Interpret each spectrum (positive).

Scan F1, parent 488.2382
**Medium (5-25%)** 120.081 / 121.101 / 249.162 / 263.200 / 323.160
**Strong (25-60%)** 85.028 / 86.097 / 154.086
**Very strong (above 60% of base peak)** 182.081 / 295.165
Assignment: Ion formula probably C25H34N3O7+. RT = 4.2 min.
Peaks:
  85.028 C4H5O2+
  86.097 C5H12N+
  120.081 C8H10N+
  121.101 C9H13+
  154.086 C8H12NO2+
  182.081 C9H12NO3+
  263.200 C17H27O2+
  295.165 C15H23N2O4+ loss of C10H11NO3
  323.160 C16H23N2O5+ loss of C9H11NO2

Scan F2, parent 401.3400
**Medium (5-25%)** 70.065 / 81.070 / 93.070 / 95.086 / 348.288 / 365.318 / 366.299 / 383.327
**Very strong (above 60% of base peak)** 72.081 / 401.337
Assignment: Small ions: 95.086 C7H11+, 93.070 C7H9+, 81.070 C6H9+, 72.081 C4H10N+, 70.065 C4H8N+. RT = 4.1 min

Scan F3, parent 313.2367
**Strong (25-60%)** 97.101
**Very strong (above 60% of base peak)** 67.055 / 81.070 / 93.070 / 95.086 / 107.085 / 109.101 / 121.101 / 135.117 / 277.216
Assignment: Tentatively the lipid FA 18:1;O3 (C18H34O5, [M+H-H2O]+). RT = 4.2 min.
Peaks:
  67.055 C5H7+
  81.070 C6H9+
  93.070 C7H9+
  95.086 C7H11+
  97.101 C7H13+
  107.085 C8H11+
  109.101 C8H13+
  121.101 C9H13+ loss of C9H20O4
  135.117 C10H15+ loss of C8H18O4
  277.216 C18H29O2+ loss of 2 H2O

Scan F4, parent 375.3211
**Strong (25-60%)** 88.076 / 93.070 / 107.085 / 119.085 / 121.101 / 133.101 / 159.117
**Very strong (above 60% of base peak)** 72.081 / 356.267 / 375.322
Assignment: Likely formula C20H42N2O4 ([M+H]+, ion C20H43N2O4+). RT = 4.1 min.
Candidates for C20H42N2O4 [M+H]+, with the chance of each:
  0.17 NCCCCNC(=O)CCCCCCCC(O)C(O)CCCCCCO (in silico)
  0.83 not listed
Peaks:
  72.081 C4H10N+
  88.076 C4H10NO+
  93.070 C7H9+
  107.085 C8H11+
  119.085 C9H11+
  121.101 C9H13+
  133.101 C10H13+
  159.117 C12H15+
  375.322 C20H43N2O4+ (precursor)

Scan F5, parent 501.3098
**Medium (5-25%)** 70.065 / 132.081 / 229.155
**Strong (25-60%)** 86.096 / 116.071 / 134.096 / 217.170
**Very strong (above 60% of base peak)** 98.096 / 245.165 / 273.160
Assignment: Small ions: 134.096 C9H12N+, 132.081 C9H10N+, 116.071 C5H10NO2+, 98.096 C6H12N+, 86.096 C5H12N+, 70.065 C4H8N+. Candidate ion formulas, none certain: C32H41N2O3+ (score 0.12, explains 94%). RT = 4.0 min

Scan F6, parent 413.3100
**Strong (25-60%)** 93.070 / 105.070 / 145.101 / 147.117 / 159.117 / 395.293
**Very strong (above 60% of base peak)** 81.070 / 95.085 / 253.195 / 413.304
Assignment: Small ions: 159.117 C12H15+, 147.117 C11H15+, 145.101 C11H13+, 105.070 C8H9+, 95.085 C7H11+, 93.070 C7H9+, 81.070 C6H9+. RT = 4.1 min

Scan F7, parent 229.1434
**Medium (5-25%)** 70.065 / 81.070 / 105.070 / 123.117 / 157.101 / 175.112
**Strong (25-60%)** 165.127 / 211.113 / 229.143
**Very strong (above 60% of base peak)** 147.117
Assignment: Mass differences fit 3 H2O to 175.112, CH2O2 + H2O to 165.127. Small ions: 165.127 C11H17O+, 123.117 C9H15+, 81.070 C6H9+, 70.065 C4H8N+. RT = 4.1 min

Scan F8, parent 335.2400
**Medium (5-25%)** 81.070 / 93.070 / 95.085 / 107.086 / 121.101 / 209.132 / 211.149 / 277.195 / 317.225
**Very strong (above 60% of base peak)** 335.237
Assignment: Small ions: 121.101 C9H13+, 107.086 C8H11+, 95.085 C7H11+, 93.070 C7H9+, 81.070 C6H9+. RT = 4.2 min

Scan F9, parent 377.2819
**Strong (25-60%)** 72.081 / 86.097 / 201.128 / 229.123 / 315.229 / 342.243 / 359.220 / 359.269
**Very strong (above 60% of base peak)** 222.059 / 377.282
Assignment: Small ions: 86.097 C5H12N+, 72.081 C4H10N+. RT = 4.2 min

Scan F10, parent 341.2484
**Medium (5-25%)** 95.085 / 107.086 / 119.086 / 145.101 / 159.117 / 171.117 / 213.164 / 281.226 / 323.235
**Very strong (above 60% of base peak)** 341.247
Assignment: Likely formula C23H36O4 ([M+H-2H2O]+, ion C23H33O2+). Likely class: Steroids and steroid derivatives. RT = 4.0 min.
Candidates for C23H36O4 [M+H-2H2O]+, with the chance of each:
  0.08 CC(CC(=O)O)C1CCC2C3C=CC4CC(O)CCC4(C)C3CC(O)C12C
  0.03 CC(CC(=O)O)C1C=CC2C3C(O)CC4CC(O)CCC4(C)C3CCC12C (in silico)
  0.89 not listed
Peaks:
  95.085 C7H11+
  107.086 C8H11+
  119.086 C9H11+
  145.101 C11H13+ loss of C12H20O2
  159.117 C12H15+ loss of C11H18O2
  171.117 C13H15+ loss of C10H18O2
  213.164 C16H21+ loss of C7H12O2
  281.226 C21H29+ loss of C2H4O2
  341.247 C23H33O2+ (precursor)

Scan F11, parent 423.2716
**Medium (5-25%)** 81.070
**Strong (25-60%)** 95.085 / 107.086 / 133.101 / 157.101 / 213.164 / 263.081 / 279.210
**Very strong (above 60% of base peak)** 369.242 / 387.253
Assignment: Small ions: 157.101 C12H13+, 133.101 C10H13+, 107.086 C8H11+, 95.085 C7H11+, 81.070 C6H9+. RT = 4.0 min

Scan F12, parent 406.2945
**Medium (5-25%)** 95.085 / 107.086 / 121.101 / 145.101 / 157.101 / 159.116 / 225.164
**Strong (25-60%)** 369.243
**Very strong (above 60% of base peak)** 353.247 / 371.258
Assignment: Likely formula C24H36O4 ([M+NH4]+, ion C24H40NO4+). Likely class: Steroids and steroid derivatives. RT = 4.2 min.
Peaks:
  95.085 C7H11+
  107.086 C8H11+
  121.101 C9H13+
  145.101 C11H13+
  157.101 C12H13+
  159.116 C12H15+
  353.247 C24H33O2+ loss of 2 H2O + NH3
  371.258 C24H35O3+ loss of H2O + NH3

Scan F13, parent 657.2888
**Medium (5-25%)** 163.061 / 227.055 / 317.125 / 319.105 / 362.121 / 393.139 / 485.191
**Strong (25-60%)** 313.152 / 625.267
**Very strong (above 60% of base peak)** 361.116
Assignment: Likely formula C34H42N4O8 ([M+Na]+, ion C34H42N4NaO8+). Likely class: Tetrapyrroles and derivatives. RT = 4.0 min.
Candidates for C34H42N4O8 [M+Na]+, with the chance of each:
  0.16 CCC1=C(C)C(Cc2[nH]c(C3c4[nH]c(CC5NC(=O)C(C)=C5CCO)c(C)c4C(=O)C3C(=O)OC)c(CCC(=O)O)c2C)NC1=O (in silico)
  0.84 not listed
Peaks:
  227.055 C10H11O6+
  313.152 C16H22N2NaO3+
  319.105 C17H16N2NaO3+
  361.116 C19H18N2NaO4+
  485.191 C25H29N2O8+ loss of C9H13N2Na

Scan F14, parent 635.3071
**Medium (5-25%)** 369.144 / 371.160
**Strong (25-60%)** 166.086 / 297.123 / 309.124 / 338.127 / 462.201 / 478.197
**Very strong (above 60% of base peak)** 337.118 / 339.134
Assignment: Likely formula C34H42N4O8 ([M+H]+, ion C34H43N4O8+). Likely class: Tetrapyrroles and derivatives. RT = 4.0 min.
Candidates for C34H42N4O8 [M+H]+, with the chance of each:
  0.12 CCC1=C(C)C(Cc2[nH]c(C3c4[nH]c(CC5NC(=O)C(C)=C5CCO)c(C)c4C(=O)C3C(=O)OC)c(CCC(=O)O)c2C)NC1=O (in silico)
  0.88 not listed
Peaks:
  166.086 C9H12NO2+
  297.123 C17H17N2O3+
  309.124 C18H17N2O3+
  337.118 C19H17N2O4+
  338.127 C19H18N2O4+•
  339.134 C19H19N2O4+
  369.144 C20H21N2O5+
  371.160 C20H23N2O5+
  462.201 C26H28N3O5+ loss of C8H15NO3
  478.197 C26H28N3O6+ loss of C8H15NO2

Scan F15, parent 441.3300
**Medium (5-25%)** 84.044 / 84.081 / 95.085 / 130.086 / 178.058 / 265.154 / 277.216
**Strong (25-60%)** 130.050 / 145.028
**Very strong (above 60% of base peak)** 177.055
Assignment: Small ions: 130.086 C6H12NO2+, 130.050 C5H8NO3+, 95.085 C7H11+, 84.081 C5H10N+, 84.044 C4H6NO+. RT = 4.0 min

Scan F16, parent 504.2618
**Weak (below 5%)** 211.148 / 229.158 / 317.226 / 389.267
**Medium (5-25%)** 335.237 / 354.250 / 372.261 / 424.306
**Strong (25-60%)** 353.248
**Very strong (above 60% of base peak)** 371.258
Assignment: Ion formula probably C24H42NO8S+. RT = 4.2 min

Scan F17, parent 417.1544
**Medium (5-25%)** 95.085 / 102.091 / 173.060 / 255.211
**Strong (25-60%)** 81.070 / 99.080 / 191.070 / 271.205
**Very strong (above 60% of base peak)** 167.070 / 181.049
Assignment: Ion formula probably C22H25O8+. RT = 4.1 min.
Peaks:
  81.070 C6H9+
  95.085 C7H11+
  99.080 C6H11O+
  167.070 C9H11O3+
  173.060 C11H9O2+
  181.049 C9H9O4+
  191.070 C11H11O3+

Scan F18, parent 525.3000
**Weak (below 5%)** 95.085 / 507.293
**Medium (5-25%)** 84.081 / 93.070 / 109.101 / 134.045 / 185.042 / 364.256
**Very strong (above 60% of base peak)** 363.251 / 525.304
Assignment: Small ions: 109.101 C8H13+, 93.070 C7H9+, 84.081 C5H10N+. RT = 4.1 min

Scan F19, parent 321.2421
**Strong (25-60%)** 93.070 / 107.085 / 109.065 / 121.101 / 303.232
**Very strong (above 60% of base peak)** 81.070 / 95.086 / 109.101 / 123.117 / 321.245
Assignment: Mass differences fit H2O to 303.232. Small ions: 123.117 C9H15+, 121.101 C9H13+, 109.101 C8H13+, 109.065 C7H9O+, 107.085 C8H11+, 95.086 C7H11+, 93.070 C7H9+, 81.070 C6H9+. RT = 4.1 min

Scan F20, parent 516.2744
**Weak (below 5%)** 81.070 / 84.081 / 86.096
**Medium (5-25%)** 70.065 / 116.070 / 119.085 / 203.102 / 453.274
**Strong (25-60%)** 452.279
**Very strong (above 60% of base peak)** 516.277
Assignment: Ion formula probably C27H43NNaO5S+. Another ion of the same compound would help confirm this. RT = 4.0 min.
Peaks:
  70.065 C4H8N+
  81.070 C6H9+
  84.081 C5H10N+
  86.096 C5H12N+
  116.070 C5H10NO2+
  119.085 C9H11+
  452.279 C26H39NNaO4+ loss of CH4OS
  516.277 C27H43NNaO5S+ (precursor)

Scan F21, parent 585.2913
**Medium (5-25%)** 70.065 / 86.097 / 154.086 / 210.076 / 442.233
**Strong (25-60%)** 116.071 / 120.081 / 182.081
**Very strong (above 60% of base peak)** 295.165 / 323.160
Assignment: Likely formula C30H40N4O8 ([M+H]+, ion C30H41N4O8+). RT = 4.2 min.
Peaks:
  70.065 C4H8N+
  86.097 C5H12N+
  116.071 C5H10NO2+
  120.081 C8H10N+
  154.086 C8H12NO2+
  182.081 C9H12NO3+
  210.076 C10H12NO4+
  295.165 C15H23N2O4+
  323.160 C16H23N2O5+
  442.233 C24H32N3O5+ loss of C6H9NO3

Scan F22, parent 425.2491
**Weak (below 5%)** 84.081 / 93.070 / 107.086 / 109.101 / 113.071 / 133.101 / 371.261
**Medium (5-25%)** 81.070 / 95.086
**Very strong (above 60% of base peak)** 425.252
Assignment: Small ions: 133.101 C10H13+, 113.071 C5H9N2O+, 109.101 C8H13+, 107.086 C8H11+, 95.086 C7H11+, 93.070 C7H9+, 84.081 C5H10N+, 81.070 C6H9+. Candidate ion formulas, none certain: C18H37N2O9+ (score 0.20, explains 85%). RT = 4.2 min

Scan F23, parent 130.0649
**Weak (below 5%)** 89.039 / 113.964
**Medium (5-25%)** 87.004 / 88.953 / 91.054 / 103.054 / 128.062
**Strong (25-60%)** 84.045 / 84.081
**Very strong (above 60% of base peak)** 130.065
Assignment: Ion formula probably C9H8N+. RT = 4.0 min

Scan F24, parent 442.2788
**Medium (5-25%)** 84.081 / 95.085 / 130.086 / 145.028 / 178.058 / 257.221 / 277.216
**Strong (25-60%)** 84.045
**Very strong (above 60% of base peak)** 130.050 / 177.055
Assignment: Ion formula probably C23H40NO7+. RT = 4.1 min.
Peaks:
  84.045 C4H6NO+
  84.081 C5H10N+
  95.085 C7H11+
  130.050 C5H8NO3+
  130.086 C6H12NO2+
  145.028 C9H5O2+
  177.055 C10H9O3+
  277.216 C18H29O2+ loss of C5H11NO5

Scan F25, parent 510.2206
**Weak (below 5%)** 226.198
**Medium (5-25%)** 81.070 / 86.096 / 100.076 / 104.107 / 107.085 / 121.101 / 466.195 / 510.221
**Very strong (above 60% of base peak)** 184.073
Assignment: Small ions: 121.101 C9H13+, 107.085 C8H11+, 104.107 C5H14NO+, 100.076 C5H10NO+, 86.096 C5H12N+, 81.070 C6H9+. Candidate ion formulas, none certain: C25H33N3NaO7+ (score 0.36, explains 83%). RT = 4.3 min

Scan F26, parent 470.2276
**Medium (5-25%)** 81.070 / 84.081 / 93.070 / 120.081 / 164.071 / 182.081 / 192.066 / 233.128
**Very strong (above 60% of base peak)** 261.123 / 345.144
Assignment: Ion formula probably C25H32N3O6+. RT = 4.0 min.
Peaks:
  81.070 C6H9+
  84.081 C5H10N+
  93.070 C7H9+
  120.081 C8H10N+
  164.071 C9H10NO2+
  182.081 C9H12NO3+
  192.066 C10H10NO3+
  233.128 C13H17N2O2+
  261.123 C14H17N2O3+
  345.144 C18H21N2O5+ loss of C7H11NO

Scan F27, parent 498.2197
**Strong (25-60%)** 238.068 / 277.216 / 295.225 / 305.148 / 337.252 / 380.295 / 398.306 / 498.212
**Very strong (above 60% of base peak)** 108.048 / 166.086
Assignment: Unknown. RT = 4.0 min

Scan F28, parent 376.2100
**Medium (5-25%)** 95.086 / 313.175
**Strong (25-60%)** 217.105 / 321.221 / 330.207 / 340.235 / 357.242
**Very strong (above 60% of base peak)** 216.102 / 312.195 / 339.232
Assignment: Mass differences fit CH2O2 + H2O to 312.195. Small ions: 95.086 C7H11+. RT = 4.2 min

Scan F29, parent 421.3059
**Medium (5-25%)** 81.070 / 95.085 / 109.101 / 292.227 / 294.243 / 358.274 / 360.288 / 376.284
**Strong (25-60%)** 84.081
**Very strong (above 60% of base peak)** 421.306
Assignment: Ion formula probably C24H41N2O4+. RT = 4.2 min.
Peaks:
  81.070 C6H9+
  84.081 C5H10N+
  95.085 C7H11+
  109.101 C8H13+
  292.227 C18H30NO2+ loss of C6H11NO2
  294.243 C18H32NO2+ loss of C6H9NO2
  358.274 C23H36NO2+ loss of CH5NO2
  376.284 C23H38NO3+ loss of CH3NO
  421.306 C24H41N2O4+ (precursor)

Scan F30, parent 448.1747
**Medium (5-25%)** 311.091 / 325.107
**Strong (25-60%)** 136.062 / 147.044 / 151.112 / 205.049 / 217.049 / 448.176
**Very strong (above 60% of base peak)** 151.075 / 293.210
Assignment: Ion formula C26H26NO6+; adduct and structure open. A better scan would help confirm this. RT = 4.2 min.
Peaks:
  147.044 C9H7O2+
  151.075 C9H11O2+
  151.112 C10H15O+
  205.049 C11H9O4+
  217.049 C12H9O4+
  311.091 C18H15O5+ loss of C8H11NO
  325.107 C19H17O5+ loss of C7H9NO
  448.176 C26H26NO6+ (precursor)

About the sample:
Organism or sample type: Homo sapiens
Mass spectrometer: Q Exactive
Preparation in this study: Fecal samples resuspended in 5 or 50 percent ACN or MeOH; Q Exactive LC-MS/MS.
Material: feces
Extract: 5% methanol
Study: Fecal characterization test dataset
